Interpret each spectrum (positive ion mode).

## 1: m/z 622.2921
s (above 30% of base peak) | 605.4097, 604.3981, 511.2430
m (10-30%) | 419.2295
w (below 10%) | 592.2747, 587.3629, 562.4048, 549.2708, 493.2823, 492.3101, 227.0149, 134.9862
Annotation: Composition C36H45ClNO6+; not identified further. A better scan would help confirm this. Some main peaks are unassigned, so the spectrum may be mixed. Observed at 815 s.

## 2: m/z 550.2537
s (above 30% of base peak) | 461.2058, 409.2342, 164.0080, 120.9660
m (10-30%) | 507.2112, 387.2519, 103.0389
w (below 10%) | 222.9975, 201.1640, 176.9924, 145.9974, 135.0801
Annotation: Tentative composition C26H42NNaO8P+. Another ion of the same compound would help confirm this. Estimated probability 0.52. Observed at 863 s.
Assigned peaks: m/z 507.2112 C24H37NaO8P+ loss of C2H5N | m/z 461.2058 C23H35NaO6P+ loss of C3H7NO2 | m/z 409.2342 C24H34NaO4+ | m/z 222.9975 C4H9NaO7P+ | m/z 164.0080 C2H8NNaO4P+ | m/z 103.0389 C4H7O3+

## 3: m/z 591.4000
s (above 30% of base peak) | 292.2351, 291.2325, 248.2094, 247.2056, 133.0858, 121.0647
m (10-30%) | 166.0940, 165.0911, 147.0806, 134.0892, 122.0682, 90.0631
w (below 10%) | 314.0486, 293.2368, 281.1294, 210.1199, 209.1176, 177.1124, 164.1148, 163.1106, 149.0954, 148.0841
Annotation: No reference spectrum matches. Ranked ion formulas (unconfirmed): C33H55N2O7+ (82% of fragment height). Small ions: 165.0911 C10H13O2+, 133.0858 C6H13O3+, 121.0647 C8H9O+. Observed at 898 s.

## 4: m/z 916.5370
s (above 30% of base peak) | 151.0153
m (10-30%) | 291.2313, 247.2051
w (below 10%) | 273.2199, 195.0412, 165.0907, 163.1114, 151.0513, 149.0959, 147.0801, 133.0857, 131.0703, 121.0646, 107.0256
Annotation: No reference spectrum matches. Formula: undetermined. Small ions: 133.0857 C6H13O3+, 121.0646 C8H9O+. Observed at 931 s.

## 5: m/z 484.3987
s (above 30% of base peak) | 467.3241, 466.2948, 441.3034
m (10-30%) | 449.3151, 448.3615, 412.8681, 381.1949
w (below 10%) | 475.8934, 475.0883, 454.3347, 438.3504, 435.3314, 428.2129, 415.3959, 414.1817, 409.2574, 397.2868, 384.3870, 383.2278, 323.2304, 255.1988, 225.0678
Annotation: Tentative composition C28H54NO5+. A better scan would help confirm this. Some main peaks are unassigned, so the spectrum may be mixed. Observed at 991 s.

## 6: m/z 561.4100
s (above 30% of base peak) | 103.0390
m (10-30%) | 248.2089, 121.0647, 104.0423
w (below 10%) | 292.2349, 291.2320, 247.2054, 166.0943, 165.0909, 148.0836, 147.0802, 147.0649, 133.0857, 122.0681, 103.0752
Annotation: Tentative composition C29H57N2O8+. Another ion of the same compound would help confirm this. Estimated probability 0.53. Observed at 996 s.
Assigned peaks: m/z 291.2320 C19H31O2+ | m/z 247.2054 C17H27O+ | m/z 165.0909 C10H13O2+ | m/z 147.0802 C10H11O+ | m/z 121.0647 C8H9O+ | m/z 103.0390 C4H7O3+

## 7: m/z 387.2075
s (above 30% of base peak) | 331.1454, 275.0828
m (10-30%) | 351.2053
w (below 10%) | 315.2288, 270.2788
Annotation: C24H32ClO2+; most likely C24H31ClO2 as [M+H]+. No structure assigned. Likely class: Prenol lipids. Estimated probability 0.75. Observed at 1024 s.
Possible structures for C24H31ClO2 [M+H]+ (probability): CC(C)(C)C1=CC(=C2C=C(C(C)(C)C)C(=O)C(C(C)(C)C)=C2)C=C(Cl)C1=O 45% | something else 55%
Assigned peaks: m/z 331.1454 C20H24ClO2+ loss of C4H8 | m/z 275.0828 C16H16ClO2+

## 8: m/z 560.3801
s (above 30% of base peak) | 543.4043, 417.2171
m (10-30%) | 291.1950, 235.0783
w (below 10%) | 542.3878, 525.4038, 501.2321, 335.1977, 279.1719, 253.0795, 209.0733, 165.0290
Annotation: Tentative composition C29H54NO9+. A better scan would help confirm this. Some main peaks are unassigned, so the spectrum may be mixed. Observed at 1046 s.

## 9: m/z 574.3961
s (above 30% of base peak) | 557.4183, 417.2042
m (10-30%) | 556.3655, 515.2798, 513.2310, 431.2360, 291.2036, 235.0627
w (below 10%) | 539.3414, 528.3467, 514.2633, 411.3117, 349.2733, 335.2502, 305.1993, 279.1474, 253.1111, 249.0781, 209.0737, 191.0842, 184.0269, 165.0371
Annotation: Composition C30H56NO9+; not identified further. A better scan would help confirm this. Some main peaks are unassigned, so the spectrum may be mixed. Observed at 1088 s.

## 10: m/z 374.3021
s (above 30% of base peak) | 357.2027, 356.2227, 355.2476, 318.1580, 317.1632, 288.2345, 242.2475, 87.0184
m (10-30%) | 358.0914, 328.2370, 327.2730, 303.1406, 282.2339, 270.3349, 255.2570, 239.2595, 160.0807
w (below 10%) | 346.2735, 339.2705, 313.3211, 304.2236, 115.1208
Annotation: Tentative composition C22H41NNaO2+. Another ion of the same compound would help confirm this. Observed at 1124 s.

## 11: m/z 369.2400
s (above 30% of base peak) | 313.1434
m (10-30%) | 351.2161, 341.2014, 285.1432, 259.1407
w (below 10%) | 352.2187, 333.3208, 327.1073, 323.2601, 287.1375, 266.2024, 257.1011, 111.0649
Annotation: Tentative composition C24H33O3+. A better scan would help confirm this. Some main peaks are unassigned, so the spectrum may be mixed. Observed at 1136 s.

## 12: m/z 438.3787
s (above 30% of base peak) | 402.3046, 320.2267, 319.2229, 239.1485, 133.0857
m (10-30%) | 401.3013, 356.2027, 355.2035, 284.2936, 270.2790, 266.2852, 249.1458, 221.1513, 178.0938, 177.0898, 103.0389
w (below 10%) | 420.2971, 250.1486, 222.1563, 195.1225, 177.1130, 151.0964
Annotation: Composition C23H52NO6+; not identified further. A better scan would help confirm this. Observed at 1140 s.

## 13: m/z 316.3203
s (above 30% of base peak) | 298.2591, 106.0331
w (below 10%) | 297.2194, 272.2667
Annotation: Composition C19H42NO2+; not identified further. Observed at 1181 s.

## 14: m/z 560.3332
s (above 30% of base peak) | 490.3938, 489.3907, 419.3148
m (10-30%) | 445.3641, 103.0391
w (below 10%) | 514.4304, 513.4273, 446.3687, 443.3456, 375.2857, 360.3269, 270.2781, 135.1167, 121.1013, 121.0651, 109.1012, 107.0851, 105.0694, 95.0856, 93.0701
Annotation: Composition C28H51NO8P+; not identified further. Observed at 1260 s.

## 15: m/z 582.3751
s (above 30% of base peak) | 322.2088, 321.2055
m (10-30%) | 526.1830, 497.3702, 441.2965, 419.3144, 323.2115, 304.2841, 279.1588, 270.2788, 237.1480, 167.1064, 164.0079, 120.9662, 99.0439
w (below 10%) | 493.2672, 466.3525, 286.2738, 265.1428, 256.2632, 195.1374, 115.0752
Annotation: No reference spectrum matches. Formula: undetermined. Small ions: 115.0752 C6H11O2+, 99.0439 C5H7O2+. Observed at 1261 s.

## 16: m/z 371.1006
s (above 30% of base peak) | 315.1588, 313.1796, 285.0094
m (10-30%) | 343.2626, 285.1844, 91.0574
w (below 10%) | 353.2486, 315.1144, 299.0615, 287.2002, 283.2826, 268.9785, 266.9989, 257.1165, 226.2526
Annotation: Likely metal adduct ion. Estimated probability 0.52. Observed at 1280 s.

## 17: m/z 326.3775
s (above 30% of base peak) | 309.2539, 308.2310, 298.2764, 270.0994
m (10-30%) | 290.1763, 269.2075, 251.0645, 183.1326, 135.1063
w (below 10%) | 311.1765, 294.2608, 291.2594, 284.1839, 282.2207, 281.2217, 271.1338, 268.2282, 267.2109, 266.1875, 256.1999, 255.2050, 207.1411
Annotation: Tentative composition C22H48N+. Some main peaks are unassigned, so the spectrum may be mixed. Observed at 1324 s.

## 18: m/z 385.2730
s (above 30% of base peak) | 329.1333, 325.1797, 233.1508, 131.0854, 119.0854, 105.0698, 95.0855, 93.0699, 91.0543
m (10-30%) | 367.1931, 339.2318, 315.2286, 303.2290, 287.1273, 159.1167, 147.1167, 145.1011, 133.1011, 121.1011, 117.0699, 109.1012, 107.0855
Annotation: Tentative composition C25H37O3+. Estimated probability 0.67. Observed at 1345 s.
Assigned peaks: m/z 339.2318 C23H31O2+ loss of C2H6O | m/z 159.1167 C12H15+ | m/z 147.1167 C11H15+ | m/z 145.1011 C11H13+ | m/z 133.1011 C10H13+ | m/z 131.0854 C10H11+ | m/z 121.1011 C9H13+ | m/z 119.0854 C9H11+ | m/z 117.0699 C9H9+ | m/z 109.1012 C8H13+ | m/z 107.0855 C8H11+ | m/z 105.0698 C8H9+ | m/z 95.0855 C7H11+ | m/z 93.0699 C7H9+ | m/z 91.0543 C7H7+

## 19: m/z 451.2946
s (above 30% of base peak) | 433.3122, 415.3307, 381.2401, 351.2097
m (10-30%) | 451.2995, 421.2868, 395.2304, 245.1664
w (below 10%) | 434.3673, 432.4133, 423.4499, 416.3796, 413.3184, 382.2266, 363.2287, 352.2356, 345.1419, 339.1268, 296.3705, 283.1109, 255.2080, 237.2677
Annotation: Tentative composition C28H39N2O3+. Observed at 1407 s.

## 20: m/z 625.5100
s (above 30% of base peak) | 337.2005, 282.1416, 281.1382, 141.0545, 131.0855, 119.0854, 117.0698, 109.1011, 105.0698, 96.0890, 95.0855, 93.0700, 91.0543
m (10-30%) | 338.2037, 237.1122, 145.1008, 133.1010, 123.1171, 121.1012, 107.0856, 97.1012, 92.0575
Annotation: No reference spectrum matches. Formula: undetermined. Small ions: 145.1008 C11H13+, 141.0545 C7H9O3+, 133.1010 C10H13+, 131.0855 C10H11+, 123.1171 C9H15+, 121.1012 C9H13+, 119.0854 C9H11+, 117.0698 C9H9+, 109.1011 C8H13+, 107.0856 C8H11+, 105.0698 C8H9+, 97.1012 C7H13+, 95.0855 C7H11+, 93.0700 C7H9+, 91.0543 C7H7+. Observed at 1460 s.

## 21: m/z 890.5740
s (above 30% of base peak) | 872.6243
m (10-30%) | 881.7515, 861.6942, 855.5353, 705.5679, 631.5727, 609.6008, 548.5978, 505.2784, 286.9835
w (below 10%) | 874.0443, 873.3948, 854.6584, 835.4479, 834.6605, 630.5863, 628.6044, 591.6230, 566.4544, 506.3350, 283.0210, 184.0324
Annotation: Tentative composition C46H85NO13P+. Observed at 1538 s.

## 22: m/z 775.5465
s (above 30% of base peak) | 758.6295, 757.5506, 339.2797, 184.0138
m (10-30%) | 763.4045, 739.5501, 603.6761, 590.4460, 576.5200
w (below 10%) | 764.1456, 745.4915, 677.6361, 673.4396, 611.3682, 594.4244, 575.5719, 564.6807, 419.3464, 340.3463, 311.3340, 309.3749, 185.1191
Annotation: Tentative composition C42H80O10P+. A better scan would help confirm this. Observed at 1541 s.

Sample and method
Source: Homo sapiens
MS platform: LTQ Orbitrap Velos
Preparation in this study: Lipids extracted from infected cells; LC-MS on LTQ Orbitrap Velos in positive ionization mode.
Treatment: icSARS-CoV delta ORF6 mutant infection
Strain: 2B4
Material: cells
Time: 24 h post-infection
Method: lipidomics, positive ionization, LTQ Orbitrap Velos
Dose: MOI 5
Dataset: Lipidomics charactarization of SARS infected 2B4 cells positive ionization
Tags: proteomics
Repository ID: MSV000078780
